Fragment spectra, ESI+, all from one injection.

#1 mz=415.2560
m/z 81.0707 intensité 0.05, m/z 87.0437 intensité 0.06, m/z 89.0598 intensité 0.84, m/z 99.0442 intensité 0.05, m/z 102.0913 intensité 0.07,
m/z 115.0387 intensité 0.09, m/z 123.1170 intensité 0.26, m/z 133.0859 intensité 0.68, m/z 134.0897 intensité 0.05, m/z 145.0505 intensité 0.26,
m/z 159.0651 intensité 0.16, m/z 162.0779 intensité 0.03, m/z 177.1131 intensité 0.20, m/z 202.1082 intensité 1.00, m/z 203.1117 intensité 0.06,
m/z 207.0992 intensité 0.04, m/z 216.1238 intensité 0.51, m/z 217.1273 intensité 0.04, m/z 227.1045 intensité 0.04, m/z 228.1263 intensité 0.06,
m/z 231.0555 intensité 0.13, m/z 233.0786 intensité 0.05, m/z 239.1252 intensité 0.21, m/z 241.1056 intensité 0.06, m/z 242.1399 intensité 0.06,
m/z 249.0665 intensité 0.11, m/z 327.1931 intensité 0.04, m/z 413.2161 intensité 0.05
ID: Ion formula probably C18H39O10+. Confidence 0.80. RT 3.0 min.
Fragment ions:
81.0707 C6H9+
87.0437 C4H7O2+
89.0598 C4H9O2+
99.0442 C5H7O2+
115.0387 C5H7O3+
123.1170 C9H15+
133.0859 C6H13O3+
145.0505 C6H9O4+
159.0651 C7H11O4+
177.1131 C8H17O4+
227.1045 C15H15O2+

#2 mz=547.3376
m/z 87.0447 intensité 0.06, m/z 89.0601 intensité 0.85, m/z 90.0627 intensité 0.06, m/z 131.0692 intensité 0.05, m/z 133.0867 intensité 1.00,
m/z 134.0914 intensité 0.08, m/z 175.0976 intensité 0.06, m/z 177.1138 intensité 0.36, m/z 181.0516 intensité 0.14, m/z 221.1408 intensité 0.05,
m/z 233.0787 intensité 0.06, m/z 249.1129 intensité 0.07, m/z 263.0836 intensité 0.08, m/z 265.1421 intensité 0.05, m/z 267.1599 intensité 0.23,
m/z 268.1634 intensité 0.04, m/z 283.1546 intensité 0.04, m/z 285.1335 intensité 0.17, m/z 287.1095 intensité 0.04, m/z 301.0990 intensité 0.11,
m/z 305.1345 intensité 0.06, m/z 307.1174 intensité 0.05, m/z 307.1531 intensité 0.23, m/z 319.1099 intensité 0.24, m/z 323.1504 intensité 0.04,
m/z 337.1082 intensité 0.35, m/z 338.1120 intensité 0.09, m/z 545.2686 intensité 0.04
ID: [M+H]+ of C24H50O13, probably dodecaethylene glycol, OCCOCCOCCOCCOCCOCCOCCOCCOCCOCCOCCOCCO. A better scan would help confirm this. Confidence 0.71. RT 3.3 min.
Fragment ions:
87.0447 C4H7O2+
89.0601 C4H9O2+ (piece *CCOCCO)
131.0692 C6H11O3+
133.0867 C6H13O3+ (piece *CCOCCOCCO)
175.0976 C8H15O4+
177.1138 C8H17O4+ (piece *CCOCCOCCOCCO)
181.0516 C9H9O4+
221.1408 C10H21O5+ (piece *CCOCCOCCOCCOCCO)
233.0787 C13H13O4+
249.1129 C14H17O4+
265.1421 C15H21O4+
267.1599 C15H23O4+
283.1546 C15H23O5+
285.1335 C14H21O6+
Candidates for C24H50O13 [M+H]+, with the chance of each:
dodecaethylene glycol, OCCOCCOCCOCCOCCOCCOCCOCCOCCOCCOCCOCCO (71%)
something else (29%)

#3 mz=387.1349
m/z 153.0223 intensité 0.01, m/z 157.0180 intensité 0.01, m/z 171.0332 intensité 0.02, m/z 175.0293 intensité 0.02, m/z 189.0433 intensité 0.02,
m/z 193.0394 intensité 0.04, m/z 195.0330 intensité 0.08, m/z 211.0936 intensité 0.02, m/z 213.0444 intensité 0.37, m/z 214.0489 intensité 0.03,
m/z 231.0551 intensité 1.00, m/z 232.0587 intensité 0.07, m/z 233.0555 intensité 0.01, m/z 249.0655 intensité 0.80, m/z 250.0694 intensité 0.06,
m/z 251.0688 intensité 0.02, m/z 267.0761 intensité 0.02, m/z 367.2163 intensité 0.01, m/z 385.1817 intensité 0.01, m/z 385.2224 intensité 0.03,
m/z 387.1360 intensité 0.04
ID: Ranked ion formulas (unconfirmed): C20H20FN2O5+ (score 0.09, explains 93%). RT 3.0 min.

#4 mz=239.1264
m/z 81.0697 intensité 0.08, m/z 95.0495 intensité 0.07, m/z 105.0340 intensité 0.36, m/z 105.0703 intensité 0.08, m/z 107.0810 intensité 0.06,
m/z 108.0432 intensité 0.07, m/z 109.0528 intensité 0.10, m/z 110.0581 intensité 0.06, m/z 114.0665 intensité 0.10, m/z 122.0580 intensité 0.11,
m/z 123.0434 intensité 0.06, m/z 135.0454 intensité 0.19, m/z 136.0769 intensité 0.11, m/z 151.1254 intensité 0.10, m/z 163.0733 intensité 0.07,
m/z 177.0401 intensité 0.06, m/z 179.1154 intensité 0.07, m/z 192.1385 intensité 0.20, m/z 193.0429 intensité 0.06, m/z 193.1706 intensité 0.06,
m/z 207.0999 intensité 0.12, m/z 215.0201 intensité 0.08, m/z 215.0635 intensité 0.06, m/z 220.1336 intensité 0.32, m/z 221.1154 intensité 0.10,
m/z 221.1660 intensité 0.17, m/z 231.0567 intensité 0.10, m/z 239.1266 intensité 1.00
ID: Ion formula probably C13H19O4+. A better scan would help confirm this. RT 2.9 min.

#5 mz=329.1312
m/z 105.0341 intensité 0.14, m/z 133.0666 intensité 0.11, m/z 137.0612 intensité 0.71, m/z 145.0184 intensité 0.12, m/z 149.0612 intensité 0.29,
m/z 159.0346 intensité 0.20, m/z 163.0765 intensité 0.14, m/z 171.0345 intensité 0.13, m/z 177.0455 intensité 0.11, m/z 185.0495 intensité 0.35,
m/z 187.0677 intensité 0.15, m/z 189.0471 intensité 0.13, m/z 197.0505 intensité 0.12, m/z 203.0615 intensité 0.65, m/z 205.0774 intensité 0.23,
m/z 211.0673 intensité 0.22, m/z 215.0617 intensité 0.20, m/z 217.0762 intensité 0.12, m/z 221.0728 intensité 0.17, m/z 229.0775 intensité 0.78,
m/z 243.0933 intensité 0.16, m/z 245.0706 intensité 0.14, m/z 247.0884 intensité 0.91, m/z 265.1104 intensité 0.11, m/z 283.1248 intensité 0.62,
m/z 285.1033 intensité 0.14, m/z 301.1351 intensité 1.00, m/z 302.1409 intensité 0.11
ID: Neutral losses: CO to 301.1351, CH2O2 to 283.1248. Ranked ion formulas (unconfirmed): C18H18FN2O3+ (score 0.83, explains 100%); C19H22O3P+ (score 0.08, explains 100%). The first would be C18H17FN2O3 as [M+H]+. Assuming C18H18FN2O3+: main product ions: 301.1351 C17H18FN2O2+, 285.1033 C16H14FN2O2+, 283.1248 C17H16FN2O+, 211.0673 C13H8FN2+, 203.0615 C11H8FN2O+, 197.0505 C12H6FN2+, 189.0471 C10H6FN2O+, 187.0677 C11H8FN2+, 185.0495 C11H6FN2+, 159.0346 C9H4FN2+. RT 3.4 min.

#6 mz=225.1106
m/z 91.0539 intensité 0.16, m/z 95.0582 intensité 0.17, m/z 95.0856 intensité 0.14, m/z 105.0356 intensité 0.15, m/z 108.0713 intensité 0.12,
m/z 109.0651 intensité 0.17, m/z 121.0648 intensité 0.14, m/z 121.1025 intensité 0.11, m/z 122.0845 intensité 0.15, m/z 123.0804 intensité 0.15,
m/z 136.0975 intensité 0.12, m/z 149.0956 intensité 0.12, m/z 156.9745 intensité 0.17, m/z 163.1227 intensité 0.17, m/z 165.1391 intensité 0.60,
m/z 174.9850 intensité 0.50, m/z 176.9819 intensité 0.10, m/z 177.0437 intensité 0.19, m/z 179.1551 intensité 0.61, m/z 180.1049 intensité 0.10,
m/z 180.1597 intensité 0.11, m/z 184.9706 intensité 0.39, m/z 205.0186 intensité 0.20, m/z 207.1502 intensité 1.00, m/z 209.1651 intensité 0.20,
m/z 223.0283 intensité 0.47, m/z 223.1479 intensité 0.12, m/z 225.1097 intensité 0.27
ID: Ion formula probably C10H18NaO4+. Much of the strong signal is not assigned to this ion. RT 2.9 min.

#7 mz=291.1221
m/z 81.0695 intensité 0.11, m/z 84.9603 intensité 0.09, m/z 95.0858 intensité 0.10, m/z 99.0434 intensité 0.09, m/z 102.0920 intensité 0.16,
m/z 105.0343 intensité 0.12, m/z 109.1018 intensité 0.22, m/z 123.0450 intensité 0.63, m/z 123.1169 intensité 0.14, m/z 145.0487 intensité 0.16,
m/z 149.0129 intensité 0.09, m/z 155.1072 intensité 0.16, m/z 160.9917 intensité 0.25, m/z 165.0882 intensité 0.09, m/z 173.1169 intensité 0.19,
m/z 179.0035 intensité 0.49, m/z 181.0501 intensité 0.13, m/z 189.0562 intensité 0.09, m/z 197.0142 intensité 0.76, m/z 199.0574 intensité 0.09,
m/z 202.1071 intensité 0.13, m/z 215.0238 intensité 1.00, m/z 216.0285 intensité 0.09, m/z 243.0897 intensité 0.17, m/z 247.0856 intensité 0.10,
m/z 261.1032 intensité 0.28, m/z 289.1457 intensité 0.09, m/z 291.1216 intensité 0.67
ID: Small ions: 109.1018 C8H13+. RT 3.2 min.

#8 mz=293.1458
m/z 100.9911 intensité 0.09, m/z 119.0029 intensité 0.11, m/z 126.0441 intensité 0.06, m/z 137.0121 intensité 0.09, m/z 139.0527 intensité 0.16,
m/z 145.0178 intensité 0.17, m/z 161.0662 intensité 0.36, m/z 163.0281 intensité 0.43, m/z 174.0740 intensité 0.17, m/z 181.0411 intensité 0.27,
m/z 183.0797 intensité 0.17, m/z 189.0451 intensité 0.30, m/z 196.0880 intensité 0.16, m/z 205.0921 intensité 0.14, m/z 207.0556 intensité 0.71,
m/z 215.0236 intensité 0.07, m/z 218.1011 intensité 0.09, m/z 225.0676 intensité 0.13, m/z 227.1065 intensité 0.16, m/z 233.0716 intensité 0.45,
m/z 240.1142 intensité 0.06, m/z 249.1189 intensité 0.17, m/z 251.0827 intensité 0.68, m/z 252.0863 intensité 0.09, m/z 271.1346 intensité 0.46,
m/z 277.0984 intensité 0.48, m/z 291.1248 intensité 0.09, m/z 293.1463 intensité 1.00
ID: Reads as calcium adduct ion (CaC15H25O3+). Confidence 0.55. RT 3.3 min.

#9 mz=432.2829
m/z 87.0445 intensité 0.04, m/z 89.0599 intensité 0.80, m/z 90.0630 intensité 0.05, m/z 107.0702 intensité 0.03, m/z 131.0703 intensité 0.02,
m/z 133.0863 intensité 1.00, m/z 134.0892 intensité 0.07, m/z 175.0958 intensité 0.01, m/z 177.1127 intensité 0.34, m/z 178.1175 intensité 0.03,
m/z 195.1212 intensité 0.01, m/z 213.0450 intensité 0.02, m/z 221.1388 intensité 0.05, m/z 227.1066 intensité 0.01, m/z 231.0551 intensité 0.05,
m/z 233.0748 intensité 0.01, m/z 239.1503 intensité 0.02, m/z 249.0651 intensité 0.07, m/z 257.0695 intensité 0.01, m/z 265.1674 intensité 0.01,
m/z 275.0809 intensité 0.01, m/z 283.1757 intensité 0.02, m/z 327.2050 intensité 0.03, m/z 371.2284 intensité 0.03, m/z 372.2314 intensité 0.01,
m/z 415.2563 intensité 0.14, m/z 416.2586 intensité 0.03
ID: [M+NH4]+ of C18H38O10, probably Nonaethylene glycol, OCCOCCOCCOCCOCCOCCOCCOCCOCCO. Confidence 0.87. RT 3.0 min.
Fragment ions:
89.0599 C4H9O2+ (piece *CCOCCO)
133.0863 C6H13O3+ (piece *CCOCCOCCO)
177.1127 C8H17O4+ (piece *CCOCCOCCOCCO)
221.1388 C10H21O5+ (piece *CCOCCOCCOCCOCCO)
415.2563 C18H39O10+ loss of NH3
Candidates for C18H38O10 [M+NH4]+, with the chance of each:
Nonaethylene glycol, OCCOCCOCCOCCOCCOCCOCCOCCOCCO (87%)
something else (13%)

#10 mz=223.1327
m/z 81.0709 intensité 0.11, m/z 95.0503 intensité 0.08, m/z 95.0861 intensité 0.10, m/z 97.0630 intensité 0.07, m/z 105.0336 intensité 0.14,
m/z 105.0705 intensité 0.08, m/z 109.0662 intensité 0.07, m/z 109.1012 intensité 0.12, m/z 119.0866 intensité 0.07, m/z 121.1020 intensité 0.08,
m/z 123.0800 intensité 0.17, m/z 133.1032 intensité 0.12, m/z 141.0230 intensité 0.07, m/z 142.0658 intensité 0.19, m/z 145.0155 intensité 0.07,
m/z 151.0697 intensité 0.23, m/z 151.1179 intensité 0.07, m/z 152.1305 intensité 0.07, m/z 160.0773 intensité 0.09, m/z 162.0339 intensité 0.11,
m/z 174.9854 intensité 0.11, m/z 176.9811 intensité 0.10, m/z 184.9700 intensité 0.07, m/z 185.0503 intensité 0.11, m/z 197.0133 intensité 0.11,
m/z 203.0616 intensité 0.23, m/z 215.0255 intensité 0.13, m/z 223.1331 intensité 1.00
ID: Ion formula probably C13H19O3+. A better scan would help confirm this. RT 3.4 min.

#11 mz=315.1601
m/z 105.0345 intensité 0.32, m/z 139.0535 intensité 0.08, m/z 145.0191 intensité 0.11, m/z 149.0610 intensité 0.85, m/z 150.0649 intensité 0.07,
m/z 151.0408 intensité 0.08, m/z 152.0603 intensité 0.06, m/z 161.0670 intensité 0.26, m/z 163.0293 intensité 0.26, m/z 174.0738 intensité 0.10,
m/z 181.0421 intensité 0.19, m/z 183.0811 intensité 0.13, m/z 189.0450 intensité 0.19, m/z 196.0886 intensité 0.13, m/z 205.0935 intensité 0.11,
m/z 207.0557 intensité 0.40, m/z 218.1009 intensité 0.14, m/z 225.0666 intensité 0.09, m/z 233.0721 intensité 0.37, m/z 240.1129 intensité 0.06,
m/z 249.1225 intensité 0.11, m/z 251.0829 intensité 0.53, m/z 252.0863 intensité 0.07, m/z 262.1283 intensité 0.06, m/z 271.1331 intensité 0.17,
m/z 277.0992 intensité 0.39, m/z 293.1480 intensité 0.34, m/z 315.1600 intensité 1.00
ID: Ion formula probably C19H23O4+. A better scan would help confirm this. Much of the strong signal is not assigned to this ion. RT 3.4 min.

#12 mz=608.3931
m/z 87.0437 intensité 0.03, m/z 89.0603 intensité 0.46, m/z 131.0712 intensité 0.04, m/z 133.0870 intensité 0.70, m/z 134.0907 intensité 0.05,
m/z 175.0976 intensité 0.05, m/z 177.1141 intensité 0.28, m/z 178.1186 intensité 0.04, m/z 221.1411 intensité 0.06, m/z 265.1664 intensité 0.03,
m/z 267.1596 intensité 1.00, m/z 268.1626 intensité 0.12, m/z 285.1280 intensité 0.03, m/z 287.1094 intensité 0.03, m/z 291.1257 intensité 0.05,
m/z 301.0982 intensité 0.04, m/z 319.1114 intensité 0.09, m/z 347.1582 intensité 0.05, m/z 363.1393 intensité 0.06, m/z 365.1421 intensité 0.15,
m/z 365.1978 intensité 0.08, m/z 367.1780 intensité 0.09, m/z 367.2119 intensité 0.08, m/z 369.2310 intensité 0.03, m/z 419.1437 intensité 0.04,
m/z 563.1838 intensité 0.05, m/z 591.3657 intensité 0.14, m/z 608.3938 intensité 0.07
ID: [M+NH4]+ of C26H54O14; best candidate, uncertain: HO-PEG13-OH, OCCOCCOCCOCCOCCOCCOCCOCCOCCOCCOCCOCCOCCO. Confidence 0.60. RT 3.4 min.
Fragment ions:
89.0603 C4H9O2+
133.0870 C6H13O3+
175.0976 C8H15O4+
177.1141 C8H17O4+
267.1596 C15H23O4+
347.1582 C12H27O11+
591.3657 C26H55O14+ loss of NH3
Candidates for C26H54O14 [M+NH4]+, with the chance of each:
HO-PEG13-OH, OCCOCCOCCOCCOCCOCCOCCOCCOCCOCCOCCOCCOCCO (60%)
something else (40%)

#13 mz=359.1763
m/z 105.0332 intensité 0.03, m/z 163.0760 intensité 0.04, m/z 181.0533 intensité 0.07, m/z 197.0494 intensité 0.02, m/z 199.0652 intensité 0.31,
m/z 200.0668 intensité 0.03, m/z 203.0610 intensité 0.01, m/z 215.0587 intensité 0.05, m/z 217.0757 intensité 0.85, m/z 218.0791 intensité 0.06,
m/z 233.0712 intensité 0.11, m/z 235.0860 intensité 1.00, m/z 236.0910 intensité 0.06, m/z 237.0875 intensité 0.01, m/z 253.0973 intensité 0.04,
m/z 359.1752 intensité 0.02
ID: Ranked ion formulas (unconfirmed): C15H27N4O4S+ (score 0.09, explains 100%). RT 3.1 min.

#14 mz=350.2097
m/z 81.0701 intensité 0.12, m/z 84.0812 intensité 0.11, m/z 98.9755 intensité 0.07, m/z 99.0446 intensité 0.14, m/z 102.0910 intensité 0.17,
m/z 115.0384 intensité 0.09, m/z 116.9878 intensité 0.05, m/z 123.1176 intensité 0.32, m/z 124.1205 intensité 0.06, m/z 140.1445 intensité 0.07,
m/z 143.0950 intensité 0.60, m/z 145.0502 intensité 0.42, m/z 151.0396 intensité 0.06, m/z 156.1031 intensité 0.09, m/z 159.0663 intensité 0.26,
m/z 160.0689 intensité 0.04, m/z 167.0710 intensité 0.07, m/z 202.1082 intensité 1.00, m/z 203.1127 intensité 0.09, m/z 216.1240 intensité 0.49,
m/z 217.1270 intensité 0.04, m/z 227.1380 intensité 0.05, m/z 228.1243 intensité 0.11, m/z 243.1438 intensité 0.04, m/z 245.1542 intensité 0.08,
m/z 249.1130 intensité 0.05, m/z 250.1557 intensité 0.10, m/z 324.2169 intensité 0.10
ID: Small ions: 140.1445 C9H18N+, 123.1176 C9H15+, 84.0812 C5H10N+. Ranked ion formulas (unconfirmed): C16H33NO5P+ (score 0.39, explains 90%). RT 3.2 min.

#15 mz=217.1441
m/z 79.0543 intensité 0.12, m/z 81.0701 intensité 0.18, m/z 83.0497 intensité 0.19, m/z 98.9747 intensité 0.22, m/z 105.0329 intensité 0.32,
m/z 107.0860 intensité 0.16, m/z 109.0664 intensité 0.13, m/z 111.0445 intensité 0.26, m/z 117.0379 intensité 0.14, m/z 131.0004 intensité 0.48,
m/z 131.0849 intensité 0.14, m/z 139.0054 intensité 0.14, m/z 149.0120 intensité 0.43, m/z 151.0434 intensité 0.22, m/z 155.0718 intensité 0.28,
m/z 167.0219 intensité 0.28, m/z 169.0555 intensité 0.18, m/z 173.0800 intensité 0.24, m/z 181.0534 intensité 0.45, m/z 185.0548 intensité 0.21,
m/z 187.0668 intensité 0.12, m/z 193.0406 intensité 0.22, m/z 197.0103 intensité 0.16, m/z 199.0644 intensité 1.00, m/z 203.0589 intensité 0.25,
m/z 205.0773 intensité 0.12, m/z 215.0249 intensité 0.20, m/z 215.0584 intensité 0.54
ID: Ion formula probably C11H21O4+. The call may need more than this one scan. Much of the strong signal is not assigned to this ion. RT 3.1 min.

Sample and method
Organism: Homo sapiens
MS platform: impact
This injection: material: Urine; method: C18 RP-UHPLC, positive mode, Bruker Maxis Impact
Study: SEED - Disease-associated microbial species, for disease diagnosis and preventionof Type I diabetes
